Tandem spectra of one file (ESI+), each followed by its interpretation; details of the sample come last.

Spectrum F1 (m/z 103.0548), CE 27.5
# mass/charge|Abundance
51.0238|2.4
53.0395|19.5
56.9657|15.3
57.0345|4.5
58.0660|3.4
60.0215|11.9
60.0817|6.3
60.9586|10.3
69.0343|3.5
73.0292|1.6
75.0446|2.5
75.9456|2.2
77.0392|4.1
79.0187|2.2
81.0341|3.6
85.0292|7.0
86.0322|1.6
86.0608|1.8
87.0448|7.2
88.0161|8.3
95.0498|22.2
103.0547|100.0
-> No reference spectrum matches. Formula: undetermined.

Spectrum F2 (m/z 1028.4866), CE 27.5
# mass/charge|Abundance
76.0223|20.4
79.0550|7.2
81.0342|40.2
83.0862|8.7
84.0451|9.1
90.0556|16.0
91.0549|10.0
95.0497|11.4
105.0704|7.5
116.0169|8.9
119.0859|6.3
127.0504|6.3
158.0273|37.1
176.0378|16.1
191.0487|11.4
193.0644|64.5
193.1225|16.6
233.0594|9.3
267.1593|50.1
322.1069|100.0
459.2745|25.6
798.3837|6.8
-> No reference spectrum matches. Formula: undetermined. Small ions: 127.0504 C5H7N2O2+, 119.0859 C9H11+, 105.0704 C8H9+, 95.0497 C6H7O+, 90.0556 C3H8NO2+.

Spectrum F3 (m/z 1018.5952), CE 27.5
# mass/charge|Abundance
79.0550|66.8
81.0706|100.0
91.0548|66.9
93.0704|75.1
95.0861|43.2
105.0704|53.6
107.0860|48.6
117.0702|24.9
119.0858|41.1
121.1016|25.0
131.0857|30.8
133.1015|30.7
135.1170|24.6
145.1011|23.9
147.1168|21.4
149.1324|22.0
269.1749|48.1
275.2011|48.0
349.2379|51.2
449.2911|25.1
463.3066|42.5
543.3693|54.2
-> Ion formula probably C51H88NO19+. Confidence 0.56.
Peak formulas, by exact mass: 79.0550 C6H7+; 81.0706 C6H9+; 91.0548 C7H7+; 93.0704 C7H9+; 95.0861 C7H11+; 105.0704 C8H9+; 107.0860 C8H11+; 117.0702 C9H9+; 119.0858 C9H11+; 121.1016 C9H13+; 131.0857 C10H11+; 133.1015 C10H13+; 135.1170 C10H15+; 145.1011 C11H13+; 147.1168 C11H15+; 149.1324 C11H17+; 269.1749 C15H25O4+; 275.2011 C18H27O2+; 349.2379 C21H33O4+; 449.2911 C26H41O6+; 463.3066 C27H43O6+

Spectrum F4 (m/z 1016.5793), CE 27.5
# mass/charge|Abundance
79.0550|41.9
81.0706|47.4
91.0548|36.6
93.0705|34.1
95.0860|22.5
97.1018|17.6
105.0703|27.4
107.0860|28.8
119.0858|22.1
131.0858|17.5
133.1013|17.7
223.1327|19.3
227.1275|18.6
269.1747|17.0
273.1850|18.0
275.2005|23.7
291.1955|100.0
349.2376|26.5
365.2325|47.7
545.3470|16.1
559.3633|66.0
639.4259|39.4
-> Ion formula probably C51H86NO19+. Confidence 0.56.
Peak formulas, by exact mass: 79.0550 C6H7+; 81.0706 C6H9+; 91.0548 C7H7+; 93.0705 C7H9+; 95.0860 C7H11+; 97.1018 C7H13+; 105.0703 C8H9+; 107.0860 C8H11+; 119.0858 C9H11+; 131.0858 C10H11+; 133.1013 C10H13+; 223.1327 C13H19O3+; 227.1275 C12H19O4+; 269.1747 C15H25O4+; 273.1850 C18H25O2+; 275.2005 C18H27O2+; 291.1955 C18H27O3+; 349.2376 C21H33O4+; 365.2325 C21H33O5+; 559.3633 C33H51O7+; 639.4259 C39H59O7+

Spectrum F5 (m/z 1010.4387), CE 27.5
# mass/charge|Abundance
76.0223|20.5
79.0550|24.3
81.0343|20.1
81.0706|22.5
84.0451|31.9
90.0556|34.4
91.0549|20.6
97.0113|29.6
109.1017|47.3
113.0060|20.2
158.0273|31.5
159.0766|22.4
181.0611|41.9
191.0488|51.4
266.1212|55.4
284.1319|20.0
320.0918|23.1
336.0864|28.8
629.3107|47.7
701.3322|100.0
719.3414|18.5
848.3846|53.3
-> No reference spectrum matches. Formula: undetermined. Precursor loses C6H10O5 to 848.3846. Small ions: 159.0766 C6H11N2O3+, 109.1017 C8H13+.

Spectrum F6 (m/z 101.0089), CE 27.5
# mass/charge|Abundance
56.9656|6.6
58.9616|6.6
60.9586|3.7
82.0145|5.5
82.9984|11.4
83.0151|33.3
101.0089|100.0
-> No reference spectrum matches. Formula: undetermined. Precursor loses H2O to 82.9984, C3H6 to 58.9616.

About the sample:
Species named by the depositors: Rhynchosia volubilis
MS platform: Q Exactive
Dataset: Reference metabolome of Rhynchosia volubilis, several tissues, redundant spectra removed
